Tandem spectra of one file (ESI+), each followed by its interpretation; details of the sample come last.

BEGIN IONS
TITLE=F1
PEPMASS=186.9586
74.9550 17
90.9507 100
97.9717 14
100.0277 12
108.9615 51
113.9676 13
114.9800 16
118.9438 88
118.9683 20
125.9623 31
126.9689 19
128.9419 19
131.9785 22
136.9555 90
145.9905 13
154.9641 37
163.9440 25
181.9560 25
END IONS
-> Likely inorganic or metal-containing ion. Confidence 0.80. Retention 571 s.

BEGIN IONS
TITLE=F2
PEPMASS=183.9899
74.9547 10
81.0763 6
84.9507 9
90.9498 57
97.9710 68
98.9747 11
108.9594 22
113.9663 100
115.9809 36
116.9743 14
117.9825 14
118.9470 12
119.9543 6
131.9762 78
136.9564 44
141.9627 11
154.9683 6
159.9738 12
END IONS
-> Likely inorganic or metal-containing ion. Confidence 0.80. Retention 570 s.

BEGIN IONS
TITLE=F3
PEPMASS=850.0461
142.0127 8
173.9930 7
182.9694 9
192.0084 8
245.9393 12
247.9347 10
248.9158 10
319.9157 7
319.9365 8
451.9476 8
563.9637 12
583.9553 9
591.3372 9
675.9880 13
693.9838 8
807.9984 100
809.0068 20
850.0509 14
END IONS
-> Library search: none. Formula: undetermined. Precursor loses C3H6 to 807.9984. Small ions: 142.0127 C5H4NO4+. Retention 567 s.

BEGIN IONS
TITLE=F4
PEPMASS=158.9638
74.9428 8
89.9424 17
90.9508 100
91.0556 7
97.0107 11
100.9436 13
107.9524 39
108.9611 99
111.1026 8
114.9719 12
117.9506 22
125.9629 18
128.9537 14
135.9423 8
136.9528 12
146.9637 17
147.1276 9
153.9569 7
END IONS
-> Likely inorganic or metal-containing ion. Confidence 0.80. Retention 570 s.

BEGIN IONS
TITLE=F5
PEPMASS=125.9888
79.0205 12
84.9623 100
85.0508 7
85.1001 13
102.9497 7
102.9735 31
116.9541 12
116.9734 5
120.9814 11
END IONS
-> Likely inorganic or metal-containing ion. Confidence 0.80. Retention 569 s.

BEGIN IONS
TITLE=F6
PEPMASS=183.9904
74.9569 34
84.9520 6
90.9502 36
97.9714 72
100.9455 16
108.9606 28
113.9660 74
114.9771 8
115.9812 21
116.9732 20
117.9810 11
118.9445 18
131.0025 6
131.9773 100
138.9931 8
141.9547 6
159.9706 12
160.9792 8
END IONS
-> Likely inorganic or metal-containing ion. Confidence 0.80. Retention 568 s.

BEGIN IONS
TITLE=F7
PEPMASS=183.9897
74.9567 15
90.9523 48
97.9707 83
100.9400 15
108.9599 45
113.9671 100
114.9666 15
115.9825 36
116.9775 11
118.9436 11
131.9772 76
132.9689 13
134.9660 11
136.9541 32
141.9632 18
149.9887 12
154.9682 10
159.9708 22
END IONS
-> Likely inorganic or metal-containing ion. Confidence 0.80. Retention 567 s.

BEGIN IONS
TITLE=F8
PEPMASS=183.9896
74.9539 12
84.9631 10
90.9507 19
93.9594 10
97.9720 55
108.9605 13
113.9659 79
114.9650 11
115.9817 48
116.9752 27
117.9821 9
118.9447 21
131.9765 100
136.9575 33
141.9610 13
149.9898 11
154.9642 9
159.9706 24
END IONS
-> Likely inorganic or metal-containing ion. Confidence 0.80. Retention 564 s.

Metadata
Mass spectrometer: maXis
This injection: run type: pooled QC
Dataset: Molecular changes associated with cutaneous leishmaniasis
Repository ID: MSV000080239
